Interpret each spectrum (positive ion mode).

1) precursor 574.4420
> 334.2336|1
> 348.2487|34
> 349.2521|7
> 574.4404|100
Tentatively CCCCC=CCCCCCCCC(=O)OC(CCCCCCCC)CCCCCCCC(=O)NCC(=O)O or a related isomer (C33H61NO5, [M+Na]+). Confidence 0.52. Eluted at 767 s.
Possible structures for C33H61NO5 [M+Na]+ (probability): CCCCC=CCCCCCCCC(=O)OC(CCCCCCCC)CCCCCCCC(=O)NCC(=O)O 20%; CC(C)CCCCCCC=CCCC(=O)OC(CCCCCCCCCCCC(C)C)CC(=O)NCC(=O)O (in silico) 8%; other 72%
Peaks: 348.2487 C19H35NNaO3+; 574.4404 C33H61NNaO5+ precursor

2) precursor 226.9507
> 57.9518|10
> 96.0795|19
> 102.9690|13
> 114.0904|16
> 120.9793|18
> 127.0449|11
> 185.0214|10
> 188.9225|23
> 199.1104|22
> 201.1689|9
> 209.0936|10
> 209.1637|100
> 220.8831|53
Likely salt cluster ion: C3HO4F3Na3+. A better scan would help confirm this. Confidence 0.95. Eluted at 837 s.

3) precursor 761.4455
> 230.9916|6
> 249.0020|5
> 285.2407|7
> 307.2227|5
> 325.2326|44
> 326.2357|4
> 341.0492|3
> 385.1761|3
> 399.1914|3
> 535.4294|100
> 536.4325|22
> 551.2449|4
Tentatively the lipid SQDG 28:0 (C37H70O12S, [M+Na]+). Confidence 0.69. Eluted at 754 s.
Peaks: 285.2407 C17H33O3+; 307.2227 C17H32NaO3+; 325.2326 C17H34NaO4+; 535.4294 C31H60NaO5+

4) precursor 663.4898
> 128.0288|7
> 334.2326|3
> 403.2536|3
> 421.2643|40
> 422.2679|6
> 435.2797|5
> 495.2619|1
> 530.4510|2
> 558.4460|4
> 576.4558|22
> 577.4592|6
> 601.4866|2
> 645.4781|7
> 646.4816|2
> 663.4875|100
Tentatively Topostin D (D640), CCCCCCCCCCCCCC(CC(=O)NCC(=O)NC(CO)C(=O)O)OC(=O)CCCCCCCCCCCC(C)C or a related isomer (C36H68N2O7, [M+Na]+). Class: Carboxylic acids and derivatives. Confidence 0.53. Eluted at 747 s.
Possible structures for C36H68N2O7 [M+Na]+ (probability): CC(C)CCCCCCCCCCCC(=O)OC(CCCCCCCCCCC(C)C)CC(=O)NCC(=O)NC(CO)C(=O)O 30%; Topostin D (D640), CCCCCCCCCCCCCC(CC(=O)NCC(=O)NC(CO)C(=O)O)OC(=O)CCCCCCCCCCCC(C)C 11%; NAGlySer 15:0/16:0, CCCCCCCCCCCCCCC(=O)OC(CCCCCCCC)CCCCCCC(=O)NCC(=O)NC(CO)C(=O)O 4%; CC(C)CCCCCCCCCCCC(CC(=O)NCC(=O)NC(CO)C(=O)O)OC(=O)CCCCCCCCCCC(C)C (in silico) 3%; other 52%
Peaks: 334.2326 C18H33NNaO3+; 403.2536 C21H36N2NaO4+; 421.2643 C21H38N2NaO5+; 435.2797 C22H40N2NaO5+; 530.4510 C32H61NNaO3+ (C4H7NO4 lost); 558.4460 C33H61NNaO4+ (C3H7NO3 lost); 576.4558 C33H63NNaO5+ (C3H5NO2 lost); 601.4866 C35H66N2NaO4+ (CH2O3 lost); 645.4781 C36H66N2NaO6+ (H2O lost); 663.4875 C36H68N2NaO7+ precursor

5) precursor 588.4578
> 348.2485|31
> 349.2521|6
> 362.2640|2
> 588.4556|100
Ion C34H63NNaO5+, likely [M+Na]+ of C34H63NO5; structure open. Class: Carboxylic acids and derivatives. Confidence 0.98. Eluted at 779 s.
Possible structures for C34H63NO5 [M+Na]+ (probability): CC(C)CCCCCCCC=CCCC(=O)OC(CCCCCCCCCCCC(C)C)CC(=O)NCC(=O)O 30%; CCCCCC=CCCCCCCCC(=O)OC(CCCCCCCC)CCCCCCCC(=O)NCC(=O)O 14%; 2-[9-[(Z)-tetradec-9-enoyl]oxyoctadecanoylamino]acetic acid, CCCCC=CCCCCCCCC(=O)OC(CCCCCCCCC)CCCCCCCC(=O)NCC(=O)O 3%; other 53%
Peaks: 348.2485 C19H35NNaO3+; 362.2640 C20H37NNaO3+; 588.4556 C34H63NNaO5+ precursor

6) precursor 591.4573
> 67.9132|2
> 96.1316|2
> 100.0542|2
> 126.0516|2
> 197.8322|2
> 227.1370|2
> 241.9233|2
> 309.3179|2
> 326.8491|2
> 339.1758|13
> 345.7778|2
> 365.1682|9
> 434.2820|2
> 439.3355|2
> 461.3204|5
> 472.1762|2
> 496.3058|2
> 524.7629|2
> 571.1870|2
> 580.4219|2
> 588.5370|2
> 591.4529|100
Best ion formula, uncertain: C34H64NaO6+. Eluted at 810 s.

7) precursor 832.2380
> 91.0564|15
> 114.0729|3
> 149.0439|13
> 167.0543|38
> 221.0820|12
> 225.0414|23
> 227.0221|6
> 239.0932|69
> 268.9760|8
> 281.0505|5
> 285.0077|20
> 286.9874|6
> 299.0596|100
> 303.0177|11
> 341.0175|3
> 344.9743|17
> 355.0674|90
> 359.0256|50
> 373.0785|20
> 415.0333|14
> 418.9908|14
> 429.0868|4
Likely siloxane background ion. Confidence 0.95. Eluted at 813 s.

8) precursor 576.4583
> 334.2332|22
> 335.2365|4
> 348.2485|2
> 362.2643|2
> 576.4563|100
[M+Na]+ of C33H63NO5; probably NAGly 15:0/16:0, CCCCCCCCCCCCCCC(=O)OC(CCCCCCCC)CCCCCCC(=O)NCC(=O)O or a near isomer. Confidence 0.89. Eluted at 788 s.
Possible structures for C33H63NO5 [M+Na]+ (probability): Topostin B-553, CCCCCCCCCCCCCC(CC(=O)NCC(=O)O)OC(=O)CCCCCCCCCCCC(C)C 29%; NAGly 15:0/16:0, CCCCCCCCCCCCCCC(=O)OC(CCCCCCCC)CCCCCCC(=O)NCC(=O)O 26%; CC(C)CCCCCCCCCCCC(=O)OC(CCCCCCCCCCC(C)C)CC(=O)NCC(=O)O 8%; CC(C)CCCCCCCCCCCC(CC(=O)NCC(=O)O)OC(=O)CCCCCCCCCCC(C)C 5%; other 32%
Peaks: 334.2332 C18H33NNaO3+; 348.2485 C19H35NNaO3+; 362.2643 C20H37NNaO3+; 576.4563 C33H63NNaO5+ precursor

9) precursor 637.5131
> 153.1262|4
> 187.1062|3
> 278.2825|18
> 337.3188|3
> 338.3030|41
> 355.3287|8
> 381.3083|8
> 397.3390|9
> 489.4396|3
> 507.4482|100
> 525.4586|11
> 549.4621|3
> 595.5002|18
Losses from the precursor: C2H2O to 595.5002. Tentative formulas, best first: C37H69N2O6+ (score 0.67, explains 97%). Under C37H69N2O6+: assigned ions: 595.5002 C35H67N2O5+, 525.4586 C31H61N2O4+, 507.4482 C31H59N2O3+, 397.3390 C23H45N2O3+, 381.3083 C22H41N2O3+, 355.3287 C21H43N2O2+, 338.3030 C21H40NO2+, 278.2825 C19H36N+, 153.1262 C10H17O+. Eluted at 711 s.

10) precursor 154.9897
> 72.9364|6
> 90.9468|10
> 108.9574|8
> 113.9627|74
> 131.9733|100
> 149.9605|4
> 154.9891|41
Likely inorganic or metal-containing ion. Confidence 0.80. Eluted at 839 s.

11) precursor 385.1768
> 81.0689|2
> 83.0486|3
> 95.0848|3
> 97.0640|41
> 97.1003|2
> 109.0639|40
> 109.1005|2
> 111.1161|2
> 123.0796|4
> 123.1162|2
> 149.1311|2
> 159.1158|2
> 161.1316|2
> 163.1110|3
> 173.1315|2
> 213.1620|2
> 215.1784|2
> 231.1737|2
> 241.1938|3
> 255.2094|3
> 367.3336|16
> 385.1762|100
Low-mass fragments fit 163.1110 C11H15O+, 159.1158 C12H15+, 149.1311 C11H17+, 123.1162 C9H15+, 123.0796 C8H11O+, 111.1161 C8H15+, 109.1005 C8H13+, 109.0639 C7H9O+, 97.0640 C6H9O+, 95.0848 C7H11+, 83.0486 C5H7O+, 81.0689 C6H9+. Eluted at 780 s.

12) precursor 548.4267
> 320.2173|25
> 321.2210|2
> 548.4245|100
Ion C31H59NNaO5+, likely [M+Na]+ of C31H59NO5; structure open. Confidence 0.99. Eluted at 750 s.
Possible structures for C31H59NO5 [M+Na]+ (probability): 2-(8-tetradecanoyloxypentadecanoylamino)acetic acid, CCCCCCCCCCCCCC(=O)OC(CCCCCCC)CCCCCCC(=O)NCC(=O)O 18%; 5-dodecoxy-5-oxo-2-(tetradecanoylamino)pentanoic acid, CCCCCCCCCCCCCC(=O)NC(CCC(=O)OCCCCCCCCCCCC)C(=O)O 5%; CC(C)CCCCCCCCCCC(=O)OC(CCCCCCCCCC(C)C)CC(=O)NCC(=O)O (in silico) 5%; CCCCCCCCCCCCCC(=O)OC(CCCCCCCCCCCC)CC(=O)NCC(=O)O (in silico) 4%; other 68%
Peaks: 320.2173 C17H31NNaO3+; 548.4245 C31H59NNaO5+ precursor

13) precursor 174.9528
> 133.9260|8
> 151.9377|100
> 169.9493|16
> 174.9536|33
Likely inorganic or metal-containing ion. Confidence 0.80. Eluted at 841 s.

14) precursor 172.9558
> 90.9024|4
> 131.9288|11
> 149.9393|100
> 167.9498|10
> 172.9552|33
Likely inorganic or metal-containing ion. Confidence 0.80. Eluted at 840 s.

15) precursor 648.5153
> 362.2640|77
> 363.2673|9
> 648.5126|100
Best ion formula, uncertain: C37H71NNaO6+. Confidence 0.52. Eluted at 829 s.
Peaks: 362.2640 C20H37NNaO3+; 648.5126 C37H71NNaO6+ precursor

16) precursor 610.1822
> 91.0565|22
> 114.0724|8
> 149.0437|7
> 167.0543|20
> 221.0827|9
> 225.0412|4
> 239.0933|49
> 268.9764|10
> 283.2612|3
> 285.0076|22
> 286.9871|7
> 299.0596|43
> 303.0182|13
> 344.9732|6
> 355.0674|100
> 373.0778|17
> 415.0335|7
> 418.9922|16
Likely siloxane background ion. Confidence 0.95. Eluted at 820 s.

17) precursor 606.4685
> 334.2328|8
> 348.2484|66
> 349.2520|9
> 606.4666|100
Best ion formula, uncertain: C34H65NNaO6+. Confidence 0.66. Eluted at 748 s.
Peaks: 334.2328 C18H33NNaO3+; 348.2484 C19H35NNaO3+; 606.4666 C34H65NNaO6+ precursor

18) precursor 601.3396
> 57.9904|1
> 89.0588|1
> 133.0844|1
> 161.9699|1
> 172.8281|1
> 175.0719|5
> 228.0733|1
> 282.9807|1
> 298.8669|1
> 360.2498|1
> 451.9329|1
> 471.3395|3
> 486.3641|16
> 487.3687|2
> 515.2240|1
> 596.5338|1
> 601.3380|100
The ion is C36H51NaO4P+. Another ion of the same compound would help confirm this. Eluted at 762 s.

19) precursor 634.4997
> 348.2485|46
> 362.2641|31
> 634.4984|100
Tentative formulas, best first: C38H68NO6+ (score 0.08, explains 69%). Eluted at 804 s.

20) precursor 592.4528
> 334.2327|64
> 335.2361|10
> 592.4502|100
Ion C33H63NNaO6+, likely [M+Na]+ of C33H63NO6; structure open. Confidence 0.90. Eluted at 721 s.
Possible structures for C33H63NO6 [M+Na]+ (probability): CC(C)CCCCCCCCCCC(CC(=O)NCC(=O)O)OC(=O)CC(O)CCCCCCCCCC(C)C (in silico) 12%; COC(=O)CNC(=O)CC(CCCCCCCCCC(C)C)OC(=O)CC(O)CCCCCCCCCC(C)C (in silico) 5%; other 83%
Peaks: 334.2327 C18H33NNaO3+; 592.4502 C33H63NNaO6+ precursor

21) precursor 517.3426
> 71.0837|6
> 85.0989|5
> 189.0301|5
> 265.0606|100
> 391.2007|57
Best ion formula, uncertain: C31H50O4P+. Confidence 0.88. Eluted at 713 s.
Peaks: 189.0301 C7H10O4P+; 265.0606 C13H14O4P+; 391.2007 C22H32O4P+ (C9H18 lost)

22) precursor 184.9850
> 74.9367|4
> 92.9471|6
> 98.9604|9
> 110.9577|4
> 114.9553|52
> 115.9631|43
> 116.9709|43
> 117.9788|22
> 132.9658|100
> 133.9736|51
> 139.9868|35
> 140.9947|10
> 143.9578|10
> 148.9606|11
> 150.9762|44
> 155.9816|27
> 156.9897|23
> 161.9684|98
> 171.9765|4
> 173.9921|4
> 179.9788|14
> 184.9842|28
Likely inorganic or metal-containing ion. Confidence 0.80. Eluted at 837 s.

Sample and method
Source given for the study: environmental samples
Instrument: LTQ Orbitrap Elite
Material: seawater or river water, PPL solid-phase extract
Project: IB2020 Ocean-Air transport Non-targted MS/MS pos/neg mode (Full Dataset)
